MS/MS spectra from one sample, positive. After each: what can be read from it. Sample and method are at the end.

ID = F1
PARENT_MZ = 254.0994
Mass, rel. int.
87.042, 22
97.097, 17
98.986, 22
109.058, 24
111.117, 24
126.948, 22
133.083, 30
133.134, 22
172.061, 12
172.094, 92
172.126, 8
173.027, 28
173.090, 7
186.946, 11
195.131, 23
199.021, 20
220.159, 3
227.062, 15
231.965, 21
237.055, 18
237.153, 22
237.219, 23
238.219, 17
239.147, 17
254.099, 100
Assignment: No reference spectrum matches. No formula scored well. RT 378 s.

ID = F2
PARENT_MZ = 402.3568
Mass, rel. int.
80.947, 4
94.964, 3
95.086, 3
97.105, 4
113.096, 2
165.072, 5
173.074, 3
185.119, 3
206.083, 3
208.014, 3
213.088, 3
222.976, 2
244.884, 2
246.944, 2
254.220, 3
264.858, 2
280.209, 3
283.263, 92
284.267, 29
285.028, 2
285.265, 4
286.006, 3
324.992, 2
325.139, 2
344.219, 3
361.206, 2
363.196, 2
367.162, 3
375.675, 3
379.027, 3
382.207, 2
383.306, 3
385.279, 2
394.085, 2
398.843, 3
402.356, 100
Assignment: [M]+ of C23H48NO4; a weak lead is 2-hexadecanoyloxyethyl-bis(2-hydroxyethyl)-methylazanium, CCCCCCCCCCCCCCCC(=O)OCC[N+](C)(CCO)CCO or something close to it. A better scan would help confirm this. Estimated probability 0.64. RT 373 s.
Ranked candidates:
- 2-hexadecanoyloxyethyl-bis(2-hydroxyethyl)-methylazanium, CCCCCCCCCCCCCCCC(=O)OCC[N+](C)(CCO)CCO as [M]+ (0.64)
- 2-[2-[2-(methylamino)ethoxy]ethoxy]ethyl hexadecanoate, CCCCCCCCCCCCCCCC(=O)OCCOCCOCCNC as [M+H]+ (0.03)
- other (0.33)

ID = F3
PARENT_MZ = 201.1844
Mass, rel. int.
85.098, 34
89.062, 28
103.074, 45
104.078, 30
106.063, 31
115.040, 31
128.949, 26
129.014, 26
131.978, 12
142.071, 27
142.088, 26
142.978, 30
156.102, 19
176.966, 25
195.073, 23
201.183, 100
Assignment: Best ion formula, uncertain: C12H25O2+. Much of the strong signal is not assigned to this ion. RT 390 s.

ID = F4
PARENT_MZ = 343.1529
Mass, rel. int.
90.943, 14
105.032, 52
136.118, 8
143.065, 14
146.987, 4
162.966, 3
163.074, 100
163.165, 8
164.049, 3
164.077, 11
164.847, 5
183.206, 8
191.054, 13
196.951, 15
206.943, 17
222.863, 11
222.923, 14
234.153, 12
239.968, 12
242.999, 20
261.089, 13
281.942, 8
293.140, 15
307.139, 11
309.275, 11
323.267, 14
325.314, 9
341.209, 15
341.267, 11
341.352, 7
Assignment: Fragments: 293.140 C16H21O5+, 105.032 C7H5O+. Best ion formula, uncertain: C20H23O5+. Much of the strong signal is not assigned to this ion. RT 379 s.

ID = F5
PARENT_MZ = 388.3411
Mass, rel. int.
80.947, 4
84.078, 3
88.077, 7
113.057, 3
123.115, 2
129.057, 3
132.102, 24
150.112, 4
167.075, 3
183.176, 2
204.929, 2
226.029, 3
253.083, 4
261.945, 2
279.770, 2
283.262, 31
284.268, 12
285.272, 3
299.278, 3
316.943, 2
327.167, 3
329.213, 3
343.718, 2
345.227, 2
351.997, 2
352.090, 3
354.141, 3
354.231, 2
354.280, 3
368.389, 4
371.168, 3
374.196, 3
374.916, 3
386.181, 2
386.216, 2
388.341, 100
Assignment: Best ion formula, uncertain: C22H46NO4+. A better scan would help confirm this. Estimated probability 0.83. RT 372 s.
Ranked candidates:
- Dioctyl adipate, CCCCCCCCOC(=O)CCCCC(=O)OCCCCCCCC as [M+NH4]+ (0.04)
- 2-[2-(2-aminoethoxy)ethoxy]ethyl hexadecanoate, CCCCCCCCCCCCCCCC(=O)OCCOCCOCCN as [M+H]+ (0.03)
- 2-[bis(2-hydroxyethyl)amino]ethyl hexadecanoate, CCCCCCCCCCCCCCCC(=O)OCCN(CCO)CCO as [M+H]+ (0.03)
- other (0.90)

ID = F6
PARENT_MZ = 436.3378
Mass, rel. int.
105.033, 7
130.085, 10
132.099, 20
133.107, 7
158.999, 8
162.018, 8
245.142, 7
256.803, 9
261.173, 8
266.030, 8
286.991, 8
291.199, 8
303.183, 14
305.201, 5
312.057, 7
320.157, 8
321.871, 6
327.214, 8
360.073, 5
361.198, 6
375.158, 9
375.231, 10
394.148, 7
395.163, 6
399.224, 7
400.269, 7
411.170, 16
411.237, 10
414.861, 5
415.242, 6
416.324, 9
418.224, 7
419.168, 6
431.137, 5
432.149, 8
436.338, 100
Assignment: Best ion formula, uncertain: C24H47NNaO4+. Another ion of the same compound would help confirm this. RT 379 s.

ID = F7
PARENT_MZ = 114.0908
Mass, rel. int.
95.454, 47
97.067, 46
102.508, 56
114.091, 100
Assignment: The ion is C6H12NO+. A better scan would help confirm this. RT 369 s.

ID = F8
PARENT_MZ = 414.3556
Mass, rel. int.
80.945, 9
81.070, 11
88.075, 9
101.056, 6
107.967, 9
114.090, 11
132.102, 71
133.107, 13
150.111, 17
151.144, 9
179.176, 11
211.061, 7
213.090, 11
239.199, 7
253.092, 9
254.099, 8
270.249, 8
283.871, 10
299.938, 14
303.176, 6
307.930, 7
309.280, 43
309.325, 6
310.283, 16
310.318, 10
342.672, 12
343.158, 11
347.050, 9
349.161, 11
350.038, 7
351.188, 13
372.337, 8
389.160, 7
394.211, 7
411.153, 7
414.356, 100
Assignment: Best ion formula, uncertain: C24H48NO4+. A better scan would help confirm this. RT 378 s.

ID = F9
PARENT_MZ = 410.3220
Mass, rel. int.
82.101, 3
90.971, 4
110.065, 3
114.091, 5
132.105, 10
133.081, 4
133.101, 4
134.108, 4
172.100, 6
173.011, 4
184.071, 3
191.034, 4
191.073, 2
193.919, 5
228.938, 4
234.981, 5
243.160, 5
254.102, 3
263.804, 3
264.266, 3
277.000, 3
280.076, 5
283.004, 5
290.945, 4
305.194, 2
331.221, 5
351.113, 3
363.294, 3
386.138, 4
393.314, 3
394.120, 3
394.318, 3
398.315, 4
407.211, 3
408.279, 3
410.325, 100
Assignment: Best ion formula, uncertain: C22H45NNaO4+. Another ion of the same compound would help confirm this. RT 370 s.

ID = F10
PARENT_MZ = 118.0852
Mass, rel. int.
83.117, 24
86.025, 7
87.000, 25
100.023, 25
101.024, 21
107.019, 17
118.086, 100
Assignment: Best ion formula, uncertain: C5H12NO2+. A better scan would help confirm this. RT 375 s.

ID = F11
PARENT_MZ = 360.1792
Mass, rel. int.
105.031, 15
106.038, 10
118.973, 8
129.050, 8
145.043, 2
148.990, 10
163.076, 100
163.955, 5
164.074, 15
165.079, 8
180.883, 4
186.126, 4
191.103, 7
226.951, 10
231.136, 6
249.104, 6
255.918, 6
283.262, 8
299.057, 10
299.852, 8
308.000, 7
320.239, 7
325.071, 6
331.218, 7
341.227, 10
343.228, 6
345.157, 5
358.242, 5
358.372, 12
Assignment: Best ion formula, uncertain: C20H26NO5+. A better scan would help confirm this. Estimated probability 0.79. RT 377 s.

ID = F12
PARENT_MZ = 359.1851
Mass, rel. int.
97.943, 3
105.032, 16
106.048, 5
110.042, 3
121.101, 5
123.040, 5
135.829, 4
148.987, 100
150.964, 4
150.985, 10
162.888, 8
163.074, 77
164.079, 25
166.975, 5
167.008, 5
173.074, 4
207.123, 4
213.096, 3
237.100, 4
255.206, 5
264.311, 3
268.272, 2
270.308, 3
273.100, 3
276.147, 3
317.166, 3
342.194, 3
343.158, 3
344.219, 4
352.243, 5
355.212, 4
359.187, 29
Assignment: The ion is C21H27O5+. A better scan would help confirm this. Much of the strong signal is not assigned to this ion. RT 381 s.

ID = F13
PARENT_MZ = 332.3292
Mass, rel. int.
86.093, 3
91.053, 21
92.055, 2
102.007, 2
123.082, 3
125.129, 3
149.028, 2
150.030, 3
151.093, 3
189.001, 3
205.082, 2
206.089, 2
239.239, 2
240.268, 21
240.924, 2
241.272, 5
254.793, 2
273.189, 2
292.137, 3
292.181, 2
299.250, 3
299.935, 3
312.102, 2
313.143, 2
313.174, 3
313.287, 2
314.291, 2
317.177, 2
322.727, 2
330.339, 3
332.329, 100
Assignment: [M]+ of C23H42N; a weak lead is Benzyl-dimethyl-tetradecylammonium, CCCCCCCCCCCCCC[N+](C)(C)Cc1ccccc1 or something close to it. RT 387 s.

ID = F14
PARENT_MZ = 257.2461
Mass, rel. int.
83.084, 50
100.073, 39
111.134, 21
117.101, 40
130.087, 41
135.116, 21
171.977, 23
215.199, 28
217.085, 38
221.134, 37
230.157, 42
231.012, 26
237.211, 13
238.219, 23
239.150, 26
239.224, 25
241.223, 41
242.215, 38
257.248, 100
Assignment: Best ion formula, uncertain: C16H33O2+. A better scan would help confirm this. Much of the strong signal is not assigned to this ion. RT 370 s.

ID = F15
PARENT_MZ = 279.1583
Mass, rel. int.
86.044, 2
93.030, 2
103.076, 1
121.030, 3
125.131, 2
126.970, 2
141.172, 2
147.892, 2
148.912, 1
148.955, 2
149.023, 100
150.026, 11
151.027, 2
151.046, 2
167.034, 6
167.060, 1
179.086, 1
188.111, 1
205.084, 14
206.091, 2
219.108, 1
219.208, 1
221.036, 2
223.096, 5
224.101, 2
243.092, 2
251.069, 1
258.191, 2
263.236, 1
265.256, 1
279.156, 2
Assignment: C16H23O4+; most likely C16H22O4 as [M+H]+. No structure assigned. Likely class: Benzene and substituted derivatives. A better scan would help confirm this. Estimated probability 0.84. RT 388 s.
Ranked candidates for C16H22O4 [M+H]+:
- Dibutyl phthalate, CCCCOC(=O)c1ccccc1C(=O)OCCCC (0.21)
- Dibutyl terephthalate, CCCCOC(=O)c1ccc(C(=O)OCCCC)cc1 (0.04)
- Diisobutyl phthalate, CC(C)COC(=O)c1ccccc1C(=O)OCC(C)C (0.03)
- other (0.72)

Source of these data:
Sample origin: Homo sapiens
Acquired on: maXis
This injection: treatment: personal products before study; time: week 0; material: skin swab, Foot; clinical group: healthy; method: C18 positive ESI, maXis Q-TOF
Data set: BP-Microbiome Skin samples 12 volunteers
